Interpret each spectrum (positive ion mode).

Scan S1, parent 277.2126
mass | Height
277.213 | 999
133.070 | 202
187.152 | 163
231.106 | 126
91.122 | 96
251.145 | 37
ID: Best ion formula, uncertain: C18H29O2+. This scan alone may not settle the call. Eluted at 7.1 min.

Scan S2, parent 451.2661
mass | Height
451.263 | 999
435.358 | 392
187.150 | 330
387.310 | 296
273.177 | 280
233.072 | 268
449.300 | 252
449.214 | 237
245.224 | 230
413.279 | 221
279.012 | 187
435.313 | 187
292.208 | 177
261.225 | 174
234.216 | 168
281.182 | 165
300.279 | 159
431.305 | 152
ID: Composition C23H40NaO7+; not identified further. Another ion of the same compound would help confirm this. Much of the strong signal is not assigned to this ion. Eluted at 7.2 min.

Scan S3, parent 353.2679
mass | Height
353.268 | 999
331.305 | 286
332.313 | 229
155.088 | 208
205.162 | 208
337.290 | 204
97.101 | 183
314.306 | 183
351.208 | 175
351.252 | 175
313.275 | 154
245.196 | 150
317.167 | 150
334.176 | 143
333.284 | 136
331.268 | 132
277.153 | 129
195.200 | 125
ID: Composition C19H38NaO4+; not identified further. Another ion of the same compound would help confirm this. Much of the strong signal is not assigned to this ion. Eluted at 7.2 min.

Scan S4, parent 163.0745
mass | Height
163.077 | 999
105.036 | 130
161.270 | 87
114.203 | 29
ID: Best ion formula, uncertain: C10H11O2+. This scan alone may not settle the call. Eluted at 7.2 min.

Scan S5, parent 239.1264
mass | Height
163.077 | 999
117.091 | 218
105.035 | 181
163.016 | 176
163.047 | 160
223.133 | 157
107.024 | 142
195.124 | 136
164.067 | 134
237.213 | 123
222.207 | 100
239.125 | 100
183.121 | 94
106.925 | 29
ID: Likely formula C13H18O4 ([M+H]+, ion C13H19O4+). Class: Benzene and substituted derivatives. This scan alone may not settle the call. Confidence 0.89. Eluted at 7.2 min.
Fragment ions: m/z 239.125 C13H19O4+ (precursor); m/z 163.077 C10H11O2+; m/z 117.091 C6H13O2+; m/z 105.035 C7H5O+

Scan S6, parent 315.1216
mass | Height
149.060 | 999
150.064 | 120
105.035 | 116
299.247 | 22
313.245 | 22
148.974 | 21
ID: [M+H]+ of C18H18O5; best candidate, uncertain: Diethylene glycol dibenzoate, O=C(OCCOCCOC(=O)c1ccccc1)c1ccccc1. This scan alone may not settle the call. Confidence 0.59. Eluted at 7.2 min.
Chance of each structure for C18H18O5 [M+H]+: Diethylene glycol dibenzoate, O=C(OCCOCCOC(=O)c1ccccc1)c1ccccc1, p=0.59; not listed, p=0.41
Fragment ions: m/z 149.060 C9H9O2+; m/z 105.035 C7H5O+

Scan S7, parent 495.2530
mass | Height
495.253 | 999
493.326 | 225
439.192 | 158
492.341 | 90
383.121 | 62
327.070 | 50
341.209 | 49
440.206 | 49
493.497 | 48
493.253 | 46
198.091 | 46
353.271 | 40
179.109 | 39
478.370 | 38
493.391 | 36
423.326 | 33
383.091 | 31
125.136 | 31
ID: Precursor loses C4H8 to 439.192. No confident formula. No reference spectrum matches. Eluted at 7.2 min.

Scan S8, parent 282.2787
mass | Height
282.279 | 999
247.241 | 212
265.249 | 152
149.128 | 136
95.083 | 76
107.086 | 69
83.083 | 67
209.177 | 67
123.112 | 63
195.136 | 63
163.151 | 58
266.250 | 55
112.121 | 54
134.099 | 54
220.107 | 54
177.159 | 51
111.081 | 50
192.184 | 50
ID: Likely formula C18H35NO ([M+H]+, ion C18H36NO+). Eluted at 7.2 min.

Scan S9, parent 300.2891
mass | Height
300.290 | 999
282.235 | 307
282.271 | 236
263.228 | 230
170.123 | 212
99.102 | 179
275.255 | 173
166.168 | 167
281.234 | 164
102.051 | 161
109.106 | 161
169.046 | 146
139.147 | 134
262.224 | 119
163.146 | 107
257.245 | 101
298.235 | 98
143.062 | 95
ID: Best ion formula, uncertain: C18H38NO2+. Much of the strong signal is not assigned to this ion. Eluted at 7.2 min.

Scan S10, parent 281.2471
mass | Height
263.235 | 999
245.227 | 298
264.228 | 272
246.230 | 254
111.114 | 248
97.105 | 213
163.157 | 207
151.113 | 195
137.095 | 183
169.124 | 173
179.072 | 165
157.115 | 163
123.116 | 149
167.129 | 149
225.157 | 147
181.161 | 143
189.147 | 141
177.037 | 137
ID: Best ion formula, uncertain: C18H33O2+. Much of the strong signal is not assigned to this ion. Eluted at 7.3 min.

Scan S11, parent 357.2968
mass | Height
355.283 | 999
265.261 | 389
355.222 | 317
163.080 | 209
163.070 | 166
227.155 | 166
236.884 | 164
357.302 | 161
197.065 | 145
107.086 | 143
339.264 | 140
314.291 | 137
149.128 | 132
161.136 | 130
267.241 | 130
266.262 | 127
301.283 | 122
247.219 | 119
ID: Composition C21H41O4+; not identified further. This scan alone may not settle the call. Much of the strong signal is not assigned to this ion. Eluted at 7.3 min.

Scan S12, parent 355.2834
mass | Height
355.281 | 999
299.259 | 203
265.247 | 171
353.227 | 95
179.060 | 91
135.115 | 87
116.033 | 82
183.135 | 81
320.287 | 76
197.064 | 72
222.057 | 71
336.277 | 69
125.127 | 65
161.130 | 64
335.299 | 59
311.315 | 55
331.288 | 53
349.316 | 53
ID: Best ion formula, uncertain: C21H39O4+. Eluted at 7.3 min.

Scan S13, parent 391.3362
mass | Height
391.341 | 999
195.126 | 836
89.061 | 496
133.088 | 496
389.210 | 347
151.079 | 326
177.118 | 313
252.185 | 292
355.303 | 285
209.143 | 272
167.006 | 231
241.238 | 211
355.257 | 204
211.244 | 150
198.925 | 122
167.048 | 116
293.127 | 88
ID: Best ion formula, uncertain: C22H47O5+. This scan alone may not settle the call. Eluted at 7.3 min.

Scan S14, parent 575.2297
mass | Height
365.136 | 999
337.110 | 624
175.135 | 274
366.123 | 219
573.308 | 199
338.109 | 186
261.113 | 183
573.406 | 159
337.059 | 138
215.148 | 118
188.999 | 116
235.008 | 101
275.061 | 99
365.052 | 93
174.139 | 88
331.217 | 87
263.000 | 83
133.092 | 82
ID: Best ion formula, uncertain: C31H36NaO9+. This scan alone may not settle the call. Confidence 0.71. Eluted at 7.4 min.
Fragment ions: m/z 337.110 C20H17O5+; m/z 337.059 C15H13O9+; m/z 261.113 C15H17O4+; m/z 188.999 C4H6NaO7+

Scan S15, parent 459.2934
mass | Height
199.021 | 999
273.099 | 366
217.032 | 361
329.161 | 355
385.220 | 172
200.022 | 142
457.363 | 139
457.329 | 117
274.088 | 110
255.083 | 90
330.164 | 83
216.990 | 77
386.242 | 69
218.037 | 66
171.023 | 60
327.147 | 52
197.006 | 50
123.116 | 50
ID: Best ion formula, uncertain: C24H43O8+. This scan alone may not settle the call. Much of the strong signal is not assigned to this ion. Eluted at 7.5 min.

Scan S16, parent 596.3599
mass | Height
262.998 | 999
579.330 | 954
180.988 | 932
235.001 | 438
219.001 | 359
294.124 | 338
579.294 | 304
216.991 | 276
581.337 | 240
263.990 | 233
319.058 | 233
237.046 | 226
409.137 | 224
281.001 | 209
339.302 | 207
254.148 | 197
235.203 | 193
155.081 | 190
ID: No confident formula. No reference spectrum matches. Eluted at 7.5 min.

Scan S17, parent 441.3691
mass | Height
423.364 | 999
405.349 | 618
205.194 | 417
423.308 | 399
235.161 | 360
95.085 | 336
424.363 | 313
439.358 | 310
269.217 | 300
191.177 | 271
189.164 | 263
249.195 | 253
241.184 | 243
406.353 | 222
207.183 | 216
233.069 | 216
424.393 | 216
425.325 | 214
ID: Precursor loses 2 H2O to 405.349. No confident formula. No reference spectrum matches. Eluted at 7.5 min.

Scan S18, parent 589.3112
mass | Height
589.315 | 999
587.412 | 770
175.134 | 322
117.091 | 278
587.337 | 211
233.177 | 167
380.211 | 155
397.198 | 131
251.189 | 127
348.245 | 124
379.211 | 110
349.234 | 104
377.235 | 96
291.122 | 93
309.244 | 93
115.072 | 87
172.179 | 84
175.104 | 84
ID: Fragments with one fitting formula: 172.179 C9H22N3+. No confident formula. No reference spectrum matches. Eluted at 7.6 min.

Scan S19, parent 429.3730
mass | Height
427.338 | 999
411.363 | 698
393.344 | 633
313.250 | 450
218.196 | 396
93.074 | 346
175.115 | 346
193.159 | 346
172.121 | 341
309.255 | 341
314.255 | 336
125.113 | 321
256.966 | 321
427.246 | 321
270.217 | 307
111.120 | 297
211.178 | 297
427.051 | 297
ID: Precursor loses H2O to 411.363. No confident formula. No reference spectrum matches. Eluted at 7.6 min.

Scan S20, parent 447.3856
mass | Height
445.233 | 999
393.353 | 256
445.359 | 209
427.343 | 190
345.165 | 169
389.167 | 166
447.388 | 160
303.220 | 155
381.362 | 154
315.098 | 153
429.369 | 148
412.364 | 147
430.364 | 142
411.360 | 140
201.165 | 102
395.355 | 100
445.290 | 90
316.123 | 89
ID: Best ion formula, uncertain: C29H51O3+. This scan alone may not settle the call. Much of the strong signal is not assigned to this ion. Eluted at 7.6 min.

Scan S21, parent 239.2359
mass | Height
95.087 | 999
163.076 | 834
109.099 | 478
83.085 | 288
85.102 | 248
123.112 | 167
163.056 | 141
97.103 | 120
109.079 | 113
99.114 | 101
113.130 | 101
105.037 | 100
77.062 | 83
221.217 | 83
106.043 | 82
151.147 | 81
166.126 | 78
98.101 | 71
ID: Composition C16H31O+; not identified further. This scan alone may not settle the call. Much of the strong signal is not assigned to this ion. Eluted at 7.6 min.

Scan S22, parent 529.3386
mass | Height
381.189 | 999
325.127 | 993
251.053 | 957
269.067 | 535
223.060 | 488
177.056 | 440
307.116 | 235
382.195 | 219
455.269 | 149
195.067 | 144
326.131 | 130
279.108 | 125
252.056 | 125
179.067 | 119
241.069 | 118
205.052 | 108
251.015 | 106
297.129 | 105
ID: Likely formula C28H48O9 ([M+H]+, ion C28H49O9+). Eluted at 7.6 min.

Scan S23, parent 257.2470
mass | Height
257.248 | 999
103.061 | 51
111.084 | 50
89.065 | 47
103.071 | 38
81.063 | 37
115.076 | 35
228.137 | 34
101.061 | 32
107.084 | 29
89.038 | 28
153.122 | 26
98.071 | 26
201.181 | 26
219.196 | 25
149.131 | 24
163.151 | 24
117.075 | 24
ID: Composition C16H33O2+; not identified further. This scan alone may not settle the call. Eluted at 7.6 min.

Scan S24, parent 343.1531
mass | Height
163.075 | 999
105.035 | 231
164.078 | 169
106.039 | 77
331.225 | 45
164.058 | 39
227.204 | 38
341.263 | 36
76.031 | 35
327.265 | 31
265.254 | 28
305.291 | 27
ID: [M+H]+ of C20H22O5; best candidate, uncertain: Di(propylene glycol) dibenzoate, CC(COCC(C)OC(=O)c1ccccc1)OC(=O)c1ccccc1. This scan alone may not settle the call. Confidence 0.56. Eluted at 7.6 min.
Chance of each structure for C20H22O5 [M+H]+: Di(propylene glycol) dibenzoate, CC(COCC(C)OC(=O)c1ccccc1)OC(=O)c1ccccc1, p=0.56; 2-(2-benzoyloxypropoxy)propyl benzoate, CC(COC(=O)c1ccccc1)OCC(C)OC(=O)c1ccccc1, p=0.03; not listed, p=0.41
Fragment ions: m/z 163.075 C10H11O2+; m/z 105.035 C7H5O+

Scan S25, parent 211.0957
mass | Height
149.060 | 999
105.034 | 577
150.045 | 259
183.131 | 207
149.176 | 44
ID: [M+H]+ of C11H14O4; best candidate, uncertain: 2-(2-Hydroxyethoxy)ethyl benzoate, O=C(OCCOCCO)c1ccccc1. Class: Benzene and substituted derivatives. Confidence 0.52. Eluted at 7.7 min.
Chance of each structure for C11H14O4 [M+H]+: 2-(2-Hydroxyethoxy)ethyl benzoate, O=C(OCCOCCO)c1ccccc1, p=0.52; 2-(methoxymethoxy)ethyl benzoate, COCOCCOC(=O)c1ccccc1, p=0.09; not listed, p=0.39
Fragment ions: m/z 149.060 C9H9O2+; m/z 105.034 C7H5O+

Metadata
Organism or sample type: Homo sapiens
Acquired on: maXis
Extract: 80% methanol
Method: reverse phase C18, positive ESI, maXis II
Material: skin swab
Clinical group: deceased
Treatment: decomposition of donor body outdoors
Project: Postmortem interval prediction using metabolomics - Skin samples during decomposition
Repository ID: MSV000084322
